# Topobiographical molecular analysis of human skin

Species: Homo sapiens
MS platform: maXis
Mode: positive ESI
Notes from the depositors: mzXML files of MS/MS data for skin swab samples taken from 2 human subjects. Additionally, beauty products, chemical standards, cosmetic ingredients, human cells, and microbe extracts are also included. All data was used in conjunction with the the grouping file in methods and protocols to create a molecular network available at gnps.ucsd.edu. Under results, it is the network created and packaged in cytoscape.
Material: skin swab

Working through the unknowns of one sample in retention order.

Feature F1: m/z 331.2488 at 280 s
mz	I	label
96.0913	0.046
97.0996	0.060	C7H13+
105.0328	0.199	C7H5O+
106.0371	0.029
109.1002	0.059	C8H13+
119.0846	0.038
125.0950	0.191	C8H13O+
143.1055	0.101	C8H15O2+
149.0604	1.000	C9H9O2+
150.0659	0.061
153.0916	0.090	C9H13O2+
155.1098	0.061
155.1450	0.041
158.0736	0.035
161.1331	0.030
171.0331	0.032
171.1027	0.573
172.1050	0.095
179.1145	0.033
189.1124	0.333	C9H17O4+
190.1157	0.030
202.0995	0.030
209.1148	0.034
229.1065	0.037
231.0608	0.037
250.0600	0.032
275.1968	0.050
277.2148	0.055	C18H29O2+ (loss of 3 H2O)
278.2079	0.078
279.1929	0.063	C17H27O3+ (loss of CH8O2)
279.2241	0.034
280.1936	0.046
295.1925	0.079
295.2283	0.040	C18H31O3+ (loss of 2 H2O)
313.1984	0.059
314.1562	0.032
Assignment: Best ion formula, uncertain: C18H35O5+. A better scan would help confirm this. Confidence 0.70.
Chance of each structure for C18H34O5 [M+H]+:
- 0.39 9-(9-hydroxynonoxy)-9-oxononanoic acid, O=C(O)CCCCCCCC(=O)OCCCCCCCCCO
- 0.61 something else

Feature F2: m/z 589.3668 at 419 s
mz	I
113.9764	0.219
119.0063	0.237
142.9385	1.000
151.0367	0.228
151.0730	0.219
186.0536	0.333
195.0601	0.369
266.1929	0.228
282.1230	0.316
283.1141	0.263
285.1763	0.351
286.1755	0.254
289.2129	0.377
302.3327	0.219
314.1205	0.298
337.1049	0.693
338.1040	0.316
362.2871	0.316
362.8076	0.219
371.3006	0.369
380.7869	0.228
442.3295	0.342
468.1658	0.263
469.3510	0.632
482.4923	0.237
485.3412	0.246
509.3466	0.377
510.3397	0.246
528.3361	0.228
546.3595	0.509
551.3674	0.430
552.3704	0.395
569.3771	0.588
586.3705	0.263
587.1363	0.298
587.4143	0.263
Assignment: Best ion formula, uncertain: C27H57O11S+. Another ion of the same compound would help confirm this.

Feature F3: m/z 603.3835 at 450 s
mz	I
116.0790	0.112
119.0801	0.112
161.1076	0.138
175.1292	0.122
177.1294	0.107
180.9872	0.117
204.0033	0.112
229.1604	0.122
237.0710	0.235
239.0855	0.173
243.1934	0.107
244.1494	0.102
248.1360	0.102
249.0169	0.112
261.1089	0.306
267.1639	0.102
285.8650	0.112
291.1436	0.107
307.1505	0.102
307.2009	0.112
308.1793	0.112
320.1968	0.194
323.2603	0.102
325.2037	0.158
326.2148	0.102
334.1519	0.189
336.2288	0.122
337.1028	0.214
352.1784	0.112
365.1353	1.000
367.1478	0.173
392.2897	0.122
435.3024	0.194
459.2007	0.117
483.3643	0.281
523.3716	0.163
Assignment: Best ion formula, uncertain: C30H60KO9+. Another ion of the same compound would help confirm this.

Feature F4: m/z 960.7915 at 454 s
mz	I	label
91.0525	0.118
107.0874	0.078
117.0752	0.090
121.1066	0.082
133.0844	0.094
161.1305	0.082
167.9424	0.078
177.1560	0.090
182.1126	0.078	C8H17NNaO2+
183.1121	0.074
248.1268	0.098
270.9375	0.078
273.1676	0.078
274.2466	0.078	C17H33NNa+
277.2147	0.074
281.0715	0.098
294.1779	0.078
309.2799	1.000	C20H37O2+
310.2813	0.325
311.2870	0.078
312.2805	0.078
337.1010	0.074
394.1353	0.086
414.2406	0.074
437.2043	0.082
486.2782	0.074
486.7826	0.074
516.2883	0.082
541.7917	0.090
604.2086	0.086
632.3879	0.078
675.7940	0.094
684.3911	0.098
710.2487	0.090
781.5669	0.086
944.6582	0.086
Assignment: Best ion formula, uncertain: C60H107NNaO6+. Another ion of the same compound would help confirm this. Confidence 0.58.

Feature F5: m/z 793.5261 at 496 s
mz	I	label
109.1028	0.187
127.0394	0.215	C6H7O3+
128.9424	0.215
159.1200	0.243
163.1101	0.196
239.0900	0.177
267.2354	0.177
284.1129	0.187
308.2945	0.177
309.1434	0.206
309.2782	0.318
324.2406	0.177
337.1007	0.215
365.1236	0.346
367.2086	0.206
384.2892	0.215
449.3098	0.215	C23H45O8+
474.8667	0.224
477.1354	0.187
502.2260	0.233
523.4688	0.215
537.3574	0.262	C27H53O10+
549.4544	0.206
566.3137	0.233
623.9406	0.233
673.4874	1.000
674.4994	0.701
676.5016	0.187
681.3093	0.206
693.5027	0.477	C37H73O11+
694.4943	0.206
713.4894	0.224
715.5622	0.187
791.5416	0.280
791.5824	0.196
791.6844	0.224
Assignment: Best ion formula, uncertain: C39H78NaO14+. Another ion of the same compound would help confirm this. Confidence 0.60.

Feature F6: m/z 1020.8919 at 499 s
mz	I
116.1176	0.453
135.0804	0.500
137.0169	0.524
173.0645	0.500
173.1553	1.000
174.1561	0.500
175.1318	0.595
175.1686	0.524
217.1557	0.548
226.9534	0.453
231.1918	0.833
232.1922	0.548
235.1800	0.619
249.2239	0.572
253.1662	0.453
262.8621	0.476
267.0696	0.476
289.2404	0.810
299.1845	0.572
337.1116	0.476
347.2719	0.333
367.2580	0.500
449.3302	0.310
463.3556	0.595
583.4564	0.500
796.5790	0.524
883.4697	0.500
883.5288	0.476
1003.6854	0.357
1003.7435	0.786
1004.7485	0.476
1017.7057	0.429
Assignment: Best ion formula, uncertain: C66H118NO6+.

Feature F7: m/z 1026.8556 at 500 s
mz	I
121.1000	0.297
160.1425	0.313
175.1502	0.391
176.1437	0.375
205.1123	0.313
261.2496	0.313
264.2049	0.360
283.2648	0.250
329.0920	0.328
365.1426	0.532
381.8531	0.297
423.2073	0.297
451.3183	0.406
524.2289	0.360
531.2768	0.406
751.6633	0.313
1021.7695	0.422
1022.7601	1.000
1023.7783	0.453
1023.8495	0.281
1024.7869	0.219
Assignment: Best ion formula, uncertain: C67H112NO6+. A better scan would help confirm this.
